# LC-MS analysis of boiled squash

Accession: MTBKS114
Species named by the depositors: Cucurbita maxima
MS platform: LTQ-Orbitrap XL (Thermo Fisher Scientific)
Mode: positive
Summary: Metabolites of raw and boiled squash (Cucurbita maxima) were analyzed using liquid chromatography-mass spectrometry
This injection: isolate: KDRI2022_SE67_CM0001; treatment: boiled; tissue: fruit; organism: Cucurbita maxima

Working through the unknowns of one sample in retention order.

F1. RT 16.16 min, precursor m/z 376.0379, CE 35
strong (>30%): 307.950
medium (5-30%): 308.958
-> Ion formula probably C15H17Cl3N3O2+. A better scan would help confirm this. Some main peaks are unassigned, so the spectrum may be mixed.

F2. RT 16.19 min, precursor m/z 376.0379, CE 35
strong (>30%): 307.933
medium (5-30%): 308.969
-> Ion formula probably C15H17Cl3N3O2+. A better scan would help confirm this. Some main peaks are unassigned, so the spectrum may be mixed.

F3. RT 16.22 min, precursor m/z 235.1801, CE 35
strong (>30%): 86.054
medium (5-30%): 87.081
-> Ion formula probably C14H23N2O+. Some main peaks are unassigned, so the spectrum may be mixed.

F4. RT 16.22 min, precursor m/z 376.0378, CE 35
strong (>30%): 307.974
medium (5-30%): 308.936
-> Tentatively Prochloraz, CCCN(CCOc1c(Cl)cc(Cl)cc1Cl)C(=O)n1ccnc1 (C15H16Cl3N3O2, [M+H]+). A better scan would help confirm this. (p = 0.69).
Chance of each structure for C15H16Cl3N3O2 [M+H]+: 69% Prochloraz, CCCN(CCOc1c(Cl)cc(Cl)cc1Cl)C(=O)n1ccnc1; 31% not listed
Peak formulas, by exact mass: 307.974: C10H9Cl3N3O2+

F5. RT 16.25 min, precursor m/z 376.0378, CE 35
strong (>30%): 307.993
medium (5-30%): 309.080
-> Ion formula probably C15H17Cl3N3O2+. A better scan would help confirm this. Some main peaks are unassigned, so the spectrum may be mixed.

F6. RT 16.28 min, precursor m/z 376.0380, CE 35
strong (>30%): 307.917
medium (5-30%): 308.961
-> Ion formula probably C15H17Cl3N3O2+. A better scan would help confirm this. Some main peaks are unassigned, so the spectrum may be mixed.

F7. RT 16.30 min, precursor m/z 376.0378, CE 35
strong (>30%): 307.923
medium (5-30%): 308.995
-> Ion formula probably C15H17Cl3N3O2+. A better scan would help confirm this. Some main peaks are unassigned, so the spectrum may be mixed.

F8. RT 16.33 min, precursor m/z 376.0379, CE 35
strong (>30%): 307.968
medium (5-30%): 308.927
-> Tentatively Prochloraz, CCCN(CCOc1c(Cl)cc(Cl)cc1Cl)C(=O)n1ccnc1 (C15H16Cl3N3O2, [M+H]+). A better scan would help confirm this. (p = 0.69).
Chance of each structure for C15H16Cl3N3O2 [M+H]+: 69% Prochloraz, CCCN(CCOc1c(Cl)cc(Cl)cc1Cl)C(=O)n1ccnc1; 31% not listed
